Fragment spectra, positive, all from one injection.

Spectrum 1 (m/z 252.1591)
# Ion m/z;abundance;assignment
81.070;4;C6H9+
93.070;7;C7H9+
95.086;8;C7H11+
96.045;4;C5H6NO+
105.070;4;C8H9+
107.049;7;C7H7O+
107.086;7;C8H11+
109.102;3;
119.086;5;C9H11+
121.065;5;C8H9O+
131.086;4;
133.101;5;C10H13+
135.117;5;C10H15+
137.060;8;C8H9O2+
138.091;6;C8H12NO+
145.101;6;C11H13+
147.116;4;
149.059;3;
149.132;4;
159.117;5;C12H15+ (loss of C2H7NO3)
161.132;3;
163.111;4;
163.148;4;C12H19+ (loss of C2H3NO3)
166.086;100;C9H12NO2+ (loss of C5H10O)
173.132;7;C13H17+ (loss of CH5NO3)
176.107;11;C11H14NO+ (loss of C3H8O2)
177.127;17;C12H17O+ (loss of C2H5NO2)
178.086;17;C10H12NO2+ (loss of C4H10O)
189.127;3;
190.123;4;
205.122;13;C13H17O2+ (loss of CH5NO)
206.154;8;C13H20NO+ (loss of CH2O2)
216.138;10;C14H18NO+ (loss of 2 H2O)
217.123;3;
234.149;69;C14H20NO2+ (loss of H2O)
252.159;11;precursor
Call: Likely formula C14H21NO3 ([M+H]+, ion C14H22NO3+). Observed at 7.6 min.

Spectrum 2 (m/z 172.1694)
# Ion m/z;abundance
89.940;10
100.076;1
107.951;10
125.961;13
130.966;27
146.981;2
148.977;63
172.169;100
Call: Tentative composition C10H22NO+. Some main peaks are unassigned, so the spectrum may be mixed. Observed at 7.9 min.

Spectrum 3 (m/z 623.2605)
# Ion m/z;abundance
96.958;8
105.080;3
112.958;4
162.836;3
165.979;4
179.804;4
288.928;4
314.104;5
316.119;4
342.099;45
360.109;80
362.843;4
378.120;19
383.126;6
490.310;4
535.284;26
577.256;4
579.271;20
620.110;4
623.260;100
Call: Candidate ion formulas, none certain: C28H44N2NaO10S+, score 0.66. Top candidate: [M+Na]+ of C28H44N2O10S. Under C28H44N2NaO10S+: assigned ions: 579.271 C27H44N2NaO8S+, 577.256 C27H42N2NaO8S+, 383.126 C15H24N2NaO6S+, 360.109 C13H23NNaO7S+, 316.119 C17H18NO5+, 314.104 C12H21NNaO5S+, 165.979 CH5NNaO5S+. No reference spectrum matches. Observed at 5.5 min.

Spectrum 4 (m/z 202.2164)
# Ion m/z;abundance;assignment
86.097;2;
88.969;10;
90.948;3;
100.112;7;C6H14N+
115.959;4;
128.951;45;
133.970;6;
142.159;100;C9H20N+ (loss of C3H8O)
146.154;3;
146.961;29;
158.961;10;
169.977;3;
176.972;5;
184.206;7;C12H26N+ (loss of H2O)
202.216;90;precursor
Call: Tentative composition C12H28NO+. The call may need more than this one scan. Observed at 6.0 min.

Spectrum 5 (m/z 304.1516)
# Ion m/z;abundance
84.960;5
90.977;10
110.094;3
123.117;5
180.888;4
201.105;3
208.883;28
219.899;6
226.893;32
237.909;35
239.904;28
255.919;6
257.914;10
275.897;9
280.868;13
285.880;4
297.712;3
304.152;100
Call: Ion formula C15H23NNaO4+; adduct and structure open. This ion alone may not settle the call. Some main peaks are unassigned, so the spectrum may be mixed. Observed at 5.7 min.

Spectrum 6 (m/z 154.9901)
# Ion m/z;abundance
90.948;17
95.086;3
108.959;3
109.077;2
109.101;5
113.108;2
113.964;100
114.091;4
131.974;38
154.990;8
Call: Reads as iron adduct ion (FeC4H7N2O+). Observed at 9.3 min.

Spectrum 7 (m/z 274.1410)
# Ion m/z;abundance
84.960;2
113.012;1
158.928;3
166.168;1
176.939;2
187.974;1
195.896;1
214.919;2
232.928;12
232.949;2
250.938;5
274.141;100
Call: Ion formula C14H21NNaO3+; adduct and structure open. This ion alone may not settle the call. Observed at 7.6 min.

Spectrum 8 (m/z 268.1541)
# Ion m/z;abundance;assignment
81.070;15;C6H9+
82.029;2;
90.977;38;
91.055;2;
93.070;6;C7H9+
95.086;4;
96.045;13;C5H6NO+
105.070;5;C8H9+
109.102;11;C8H13+
121.065;100;C8H9O+
121.101;2;
124.039;34;C6H6NO2+
133.065;7;C9H9O+
133.101;13;C10H13+
135.044;6;C8H7O2+
147.080;3;
147.117;2;
148.076;3;
158.964;12;
162.055;9;
164.071;50;C9H10NO2+
171.117;5;C13H15+ (loss of CH7NO4)
175.112;2;
176.070;6;
182.081;23;C9H12NO3+ (loss of C5H10O)
187.112;4;
189.127;35;C13H17O+ (loss of CH5NO3)
190.123;3;
194.082;2;
203.107;6;C13H15O2+ (loss of CH7NO2)
204.138;6;
214.123;7;C14H16NO+ (loss of 3 H2O)
222.148;3;
232.133;24;C14H18NO2+ (loss of 2 H2O)
250.144;4;
268.156;3;precursor
Call: Likely formula C14H21NO4 ([M+H]+, ion C14H22NO4+). Observed at 7.0 min.

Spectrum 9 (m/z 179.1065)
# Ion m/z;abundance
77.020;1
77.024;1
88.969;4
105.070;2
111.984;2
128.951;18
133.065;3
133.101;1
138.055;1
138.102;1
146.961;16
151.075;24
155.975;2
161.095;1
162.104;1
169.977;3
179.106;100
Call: Likely formula C11H14O2 ([M+H]+, ion C11H15O2+). Observed at 9.0 min.

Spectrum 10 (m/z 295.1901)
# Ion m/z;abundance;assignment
83.049;3;
83.086;8;C6H11+
85.029;68;C4H5O2+
90.977;57;
95.085;2;
101.024;32;C4H5O3+
119.085;3;
121.101;6;C9H13+
123.080;3;
133.101;8;C10H13+
137.060;7;C8H9O2+
137.096;3;
139.112;23;C9H15O+
147.117;3;
158.964;21;
161.096;10;C11H13O+
165.055;10;C9H9O3+
175.112;31;C12H15O+
179.107;7;C11H15O2+
193.122;28;C12H17O2+
195.174;6;C13H23O+
203.107;12;
221.117;100;C13H17O3+ (loss of C4H10O)
226.951;4;
239.127;21;C13H19O4+ (loss of C4H8)
249.185;4;
277.180;3;
295.190;29;precursor
Call: Likely formula C17H26O4 ([M+H]+, ion C17H27O4+). Observed at 9.5 min.

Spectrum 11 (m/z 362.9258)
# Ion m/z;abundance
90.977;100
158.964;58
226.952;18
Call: Likely inorganic or metal-containing ion. Observed at 9.3 min.

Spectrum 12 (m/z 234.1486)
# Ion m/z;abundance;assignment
77.027;6;C5H3N+•
95.086;8;C7H11+
100.921;5;
107.049;11;C7H7O+
107.086;9;C8H11+
111.054;5;
119.086;12;C9H11+
121.065;12;C8H9O+
131.085;8;C10H11+
135.117;9;C10H15+ (loss of C4H5NO2)
137.059;6;C8H9O2+ (loss of C6H11N)
145.101;7;C11H13+ (loss of C3H7NO2)
147.117;6;C11H15+ (loss of C3H5NO2)
159.117;8;C12H15+ (loss of C2H5NO2)
166.086;43;C9H12NO2+ (loss of C5H8)
173.133;6;C13H17+ (loss of CH3NO2)
176.106;6;
177.127;17;C12H17O+ (loss of C2H3NO)
178.086;20;C10H12NO2+ (loss of C4H8)
205.122;15;C13H17O2+ (loss of CH3N)
206.153;11;
210.951;14;
216.091;7;
216.139;12;C14H18NO+ (loss of H2O)
234.149;100;precursor
Call: Tentative composition C14H20NO2+. Observed at 7.6 min.

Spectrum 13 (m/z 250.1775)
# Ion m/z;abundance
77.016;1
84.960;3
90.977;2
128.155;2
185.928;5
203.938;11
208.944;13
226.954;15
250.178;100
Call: Likely inorganic or metal-containing ion. Observed at 8.0 min.

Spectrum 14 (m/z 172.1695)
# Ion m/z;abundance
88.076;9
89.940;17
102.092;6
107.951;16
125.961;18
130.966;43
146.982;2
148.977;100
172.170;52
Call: Tentative composition C10H22NO+. Some main peaks are unassigned, so the spectrum may be mixed. Observed at 9.0 min.

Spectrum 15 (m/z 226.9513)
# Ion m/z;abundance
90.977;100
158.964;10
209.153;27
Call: Likely inorganic or metal-containing ion. Observed at 7.1 min.

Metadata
Instrument: Q Exactive
Run type: standard
Method: Q Exactive, positive mode, top5 DDA
Data set: Pseudonitzschia Cell Extracts 191228
